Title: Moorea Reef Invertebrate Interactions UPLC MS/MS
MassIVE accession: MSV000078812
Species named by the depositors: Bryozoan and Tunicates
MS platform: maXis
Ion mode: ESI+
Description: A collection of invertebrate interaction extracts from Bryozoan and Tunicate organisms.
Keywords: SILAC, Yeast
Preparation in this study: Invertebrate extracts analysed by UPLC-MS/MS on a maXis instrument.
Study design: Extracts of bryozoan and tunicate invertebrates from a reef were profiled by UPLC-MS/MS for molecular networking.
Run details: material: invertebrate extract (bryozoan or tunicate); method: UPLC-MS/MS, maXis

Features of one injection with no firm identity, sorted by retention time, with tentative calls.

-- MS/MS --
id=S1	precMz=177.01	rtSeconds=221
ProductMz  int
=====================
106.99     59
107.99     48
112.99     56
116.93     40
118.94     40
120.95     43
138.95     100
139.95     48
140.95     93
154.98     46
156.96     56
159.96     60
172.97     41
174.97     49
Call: Likely inorganic or metal-containing ion.

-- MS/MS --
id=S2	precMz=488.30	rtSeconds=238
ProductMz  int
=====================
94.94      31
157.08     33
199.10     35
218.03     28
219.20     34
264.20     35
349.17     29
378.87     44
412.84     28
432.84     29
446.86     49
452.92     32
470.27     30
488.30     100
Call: Ion formula probably C26H43NNaO6+. This ion alone may not settle the call.

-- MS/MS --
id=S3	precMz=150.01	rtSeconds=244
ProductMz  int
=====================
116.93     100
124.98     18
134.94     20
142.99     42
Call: Likely inorganic or metal-containing ion.

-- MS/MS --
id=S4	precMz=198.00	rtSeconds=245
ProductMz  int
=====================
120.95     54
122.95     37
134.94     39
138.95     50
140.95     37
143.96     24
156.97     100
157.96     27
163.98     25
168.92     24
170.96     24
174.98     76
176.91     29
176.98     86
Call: Likely inorganic or metal-containing ion.

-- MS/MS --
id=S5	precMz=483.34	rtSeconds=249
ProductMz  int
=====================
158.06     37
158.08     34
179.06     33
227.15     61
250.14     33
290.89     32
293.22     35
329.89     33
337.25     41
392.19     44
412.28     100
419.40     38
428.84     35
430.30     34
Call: Tentatively glycocholic acid, CC(CCC(=O)NCC(=O)O)C1CCC2C3C(O)CC4CC(O)CCC4(C)C3CC(O)C12C or a related isomer (C26H43NO6, [M+NH4]+).

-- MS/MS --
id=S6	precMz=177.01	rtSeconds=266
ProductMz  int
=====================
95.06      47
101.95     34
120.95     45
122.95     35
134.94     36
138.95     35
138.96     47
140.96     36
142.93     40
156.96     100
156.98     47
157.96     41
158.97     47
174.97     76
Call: Likely inorganic or metal-containing ion.

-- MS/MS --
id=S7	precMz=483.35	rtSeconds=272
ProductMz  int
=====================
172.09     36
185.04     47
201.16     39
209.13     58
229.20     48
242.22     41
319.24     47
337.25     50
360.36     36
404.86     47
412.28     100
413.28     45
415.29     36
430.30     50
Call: [M+NH4]+ of C26H43NO6; probably glycocholic acid, CC(CCC(=O)NCC(=O)O)C1CCC2C3C(O)CC4CC(O)CCC4(C)C3CC(O)C12C or a near isomer. This scan alone may not settle the call.
Candidates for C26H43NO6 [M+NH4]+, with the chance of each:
  glycocholic acid, CC(CCC(=O)NCC(=O)O)C1CCC2C3C(O)CC4CC(O)CCC4(C)C3CC(O)C12C, p=16%
  CC(CCC(=O)NCC(=O)O)C1CCC2C3CC(O)C4CC(O)CCC4(C)C3CC(O)C12C, p=5%
  CC(CCC(=O)NCC(=O)O)C1CCC2C3CC(O)C4C(O)CCCC4(C)C3CC(O)C12C, p=4%
  CC(CCC(=O)NCOC=O)C1CCC2C3C(O)CC4CC(O)CCC4(C)C3CC(O)C12C, p=3%
  not listed, p=72%

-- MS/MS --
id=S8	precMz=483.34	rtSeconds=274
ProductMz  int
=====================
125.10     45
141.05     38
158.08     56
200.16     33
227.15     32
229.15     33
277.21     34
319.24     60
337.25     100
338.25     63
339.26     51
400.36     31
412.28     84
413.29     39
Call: [M+NH4]+ of C26H43NO6; probably glycocholic acid, CC(CCC(=O)NCC(=O)O)C1CCC2C3C(O)CC4CC(O)CCC4(C)C3CC(O)C12C or a near isomer. This scan alone may not settle the call.
Candidates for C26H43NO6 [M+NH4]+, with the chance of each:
  glycocholic acid, CC(CCC(=O)NCC(=O)O)C1CCC2C3C(O)CC4CC(O)CCC4(C)C3CC(O)C12C, p=16%
  CC(CCC(=O)NCC(=O)O)C1CCC2C3CC(O)C4CC(O)CCC4(C)C3CC(O)C12C, p=5%
  CC(CCC(=O)NCC(=O)O)C1CCC2C3CC(O)C4C(O)CCCC4(C)C3CC(O)C12C, p=4%
  CC(CCC(=O)NCOC=O)C1CCC2C3C(O)CC4CC(O)CCC4(C)C3CC(O)C12C, p=3%
  not listed, p=72%

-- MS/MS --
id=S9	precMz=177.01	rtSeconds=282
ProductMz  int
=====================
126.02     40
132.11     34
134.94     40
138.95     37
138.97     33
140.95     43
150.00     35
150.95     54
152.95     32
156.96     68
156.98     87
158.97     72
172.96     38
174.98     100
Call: Likely inorganic or metal-containing ion.

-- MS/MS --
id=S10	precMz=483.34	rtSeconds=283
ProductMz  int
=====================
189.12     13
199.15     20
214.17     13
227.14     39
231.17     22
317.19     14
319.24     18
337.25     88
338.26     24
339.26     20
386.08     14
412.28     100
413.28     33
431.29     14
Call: [M+NH4]+ of C26H43NO6; probably glycocholic acid, CC(CCC(=O)NCC(=O)O)C1CCC2C3C(O)CC4CC(O)CCC4(C)C3CC(O)C12C or a near isomer. Likely class: Steroids and steroid derivatives.
Candidates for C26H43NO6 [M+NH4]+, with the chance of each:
  glycocholic acid, CC(CCC(=O)NCC(=O)O)C1CCC2C3C(O)CC4CC(O)CCC4(C)C3CC(O)C12C, p=24%
  CC(CCC(=O)NCC(=O)O)C1CCC2C3CC(O)C4CC(O)CCC4(C)C3CC(O)C12C, p=15%
  CC(CCC(=O)NCC(=O)O)C1CCC2C3CC(O)C4C(O)CCCC4(C)C3CC(O)C12C, p=12%
  CC(CCC(=O)O)C1CCC2C3C(O)CC4CC(OC(=O)CN)CCC4(C)C3CC(O)C12C, p=6%
  CC(CCC(=O)NCOC=O)C1CCC2C3C(O)CC4CC(O)CCC4(C)C3CC(O)C12C, p=6%
  not listed, p=37%

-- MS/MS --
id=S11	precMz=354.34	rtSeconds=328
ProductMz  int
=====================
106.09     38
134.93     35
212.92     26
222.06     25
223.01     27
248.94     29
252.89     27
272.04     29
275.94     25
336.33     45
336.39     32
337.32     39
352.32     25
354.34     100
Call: Ion formula probably C22H44NO2+.

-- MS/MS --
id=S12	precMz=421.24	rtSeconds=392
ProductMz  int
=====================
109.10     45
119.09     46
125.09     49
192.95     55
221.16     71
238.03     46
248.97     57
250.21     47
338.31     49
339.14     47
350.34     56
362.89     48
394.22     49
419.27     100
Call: Ion formula probably C18H39NaO7P+. This scan alone may not settle the call.

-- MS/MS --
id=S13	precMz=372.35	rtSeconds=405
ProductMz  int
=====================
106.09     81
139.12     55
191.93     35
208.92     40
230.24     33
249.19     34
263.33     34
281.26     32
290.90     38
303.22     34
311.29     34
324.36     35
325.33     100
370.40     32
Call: Ion formula probably C22H46NO3+. This scan alone may not settle the call.

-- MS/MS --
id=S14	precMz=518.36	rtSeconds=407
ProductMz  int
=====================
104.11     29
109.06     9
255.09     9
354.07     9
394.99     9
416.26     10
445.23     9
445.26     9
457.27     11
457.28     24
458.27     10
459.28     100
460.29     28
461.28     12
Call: Ion formula probably C25H54NNaO6P+. Likely class: Glycerophospholipids.

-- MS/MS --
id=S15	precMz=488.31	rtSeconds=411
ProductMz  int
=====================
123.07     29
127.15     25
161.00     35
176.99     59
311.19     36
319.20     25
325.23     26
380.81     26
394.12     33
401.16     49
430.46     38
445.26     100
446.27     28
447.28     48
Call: Ion formula probably C23H48NNaO6P+. This ion alone may not settle the call.

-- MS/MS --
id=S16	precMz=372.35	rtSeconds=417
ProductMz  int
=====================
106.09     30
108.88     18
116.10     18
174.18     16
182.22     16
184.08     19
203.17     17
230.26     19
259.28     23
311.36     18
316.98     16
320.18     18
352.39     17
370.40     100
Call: Ion formula probably C22H46NO3+. This scan alone may not settle the call.

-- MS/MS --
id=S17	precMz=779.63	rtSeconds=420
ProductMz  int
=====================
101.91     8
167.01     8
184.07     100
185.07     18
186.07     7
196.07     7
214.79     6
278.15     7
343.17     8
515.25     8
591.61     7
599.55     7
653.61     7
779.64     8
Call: Ion formula probably C42H88N2O8P+.

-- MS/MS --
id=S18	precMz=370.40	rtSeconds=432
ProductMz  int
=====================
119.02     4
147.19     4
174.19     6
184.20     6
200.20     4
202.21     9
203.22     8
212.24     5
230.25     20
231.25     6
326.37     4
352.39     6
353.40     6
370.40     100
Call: Ion formula probably C24H52NO+.

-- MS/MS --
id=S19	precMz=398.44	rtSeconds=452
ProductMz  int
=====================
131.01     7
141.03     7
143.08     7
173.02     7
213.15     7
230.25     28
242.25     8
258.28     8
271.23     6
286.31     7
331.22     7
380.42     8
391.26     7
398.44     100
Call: Ion formula probably C26H56NO+.

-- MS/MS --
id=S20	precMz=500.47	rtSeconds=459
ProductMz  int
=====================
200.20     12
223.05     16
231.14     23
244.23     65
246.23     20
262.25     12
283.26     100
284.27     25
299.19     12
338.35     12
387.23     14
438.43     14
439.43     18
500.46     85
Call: Ion formula probably C30H62NO4+.

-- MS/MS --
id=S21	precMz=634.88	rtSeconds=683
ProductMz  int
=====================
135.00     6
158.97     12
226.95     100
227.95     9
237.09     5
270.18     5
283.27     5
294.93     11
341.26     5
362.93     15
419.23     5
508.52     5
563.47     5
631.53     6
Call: Likely inorganic or metal-containing ion. This scan alone may not settle the call.

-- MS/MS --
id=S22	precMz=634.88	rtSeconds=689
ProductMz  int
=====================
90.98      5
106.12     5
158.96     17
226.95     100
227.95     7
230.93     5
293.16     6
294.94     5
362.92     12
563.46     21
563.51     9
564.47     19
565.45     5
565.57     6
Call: Likely inorganic or metal-containing ion. This scan alone may not settle the call.

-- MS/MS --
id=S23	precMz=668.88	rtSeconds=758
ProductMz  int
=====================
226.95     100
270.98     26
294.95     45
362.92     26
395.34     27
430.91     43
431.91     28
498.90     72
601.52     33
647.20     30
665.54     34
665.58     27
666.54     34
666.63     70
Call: Likely inorganic or metal-containing ion.

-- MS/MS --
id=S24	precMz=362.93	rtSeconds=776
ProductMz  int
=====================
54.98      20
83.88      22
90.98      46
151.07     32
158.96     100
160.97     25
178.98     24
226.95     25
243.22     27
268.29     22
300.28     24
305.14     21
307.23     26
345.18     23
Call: Likely inorganic or metal-containing ion. This scan alone may not settle the call.

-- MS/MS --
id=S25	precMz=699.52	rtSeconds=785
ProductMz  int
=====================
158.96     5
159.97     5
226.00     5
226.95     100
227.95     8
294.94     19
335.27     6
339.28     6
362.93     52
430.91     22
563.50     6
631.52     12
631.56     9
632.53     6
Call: Likely inorganic or metal-containing ion.

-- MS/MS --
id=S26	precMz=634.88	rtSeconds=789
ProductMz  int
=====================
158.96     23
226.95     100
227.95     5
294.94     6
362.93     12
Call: Likely inorganic or metal-containing ion.

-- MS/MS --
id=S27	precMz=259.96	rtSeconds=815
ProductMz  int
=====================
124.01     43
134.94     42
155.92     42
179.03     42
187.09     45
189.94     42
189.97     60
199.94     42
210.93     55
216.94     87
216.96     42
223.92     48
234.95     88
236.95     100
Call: Likely inorganic or metal-containing ion.

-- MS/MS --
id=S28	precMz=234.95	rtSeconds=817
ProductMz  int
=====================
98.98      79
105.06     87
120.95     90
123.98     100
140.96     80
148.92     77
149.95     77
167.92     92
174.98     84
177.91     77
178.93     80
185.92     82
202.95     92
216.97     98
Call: Likely inorganic or metal-containing ion.

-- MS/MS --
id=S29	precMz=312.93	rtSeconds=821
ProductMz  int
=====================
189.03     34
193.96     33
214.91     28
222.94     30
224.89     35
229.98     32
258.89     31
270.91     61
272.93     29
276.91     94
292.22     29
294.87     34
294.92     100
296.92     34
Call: Likely inorganic or metal-containing ion.
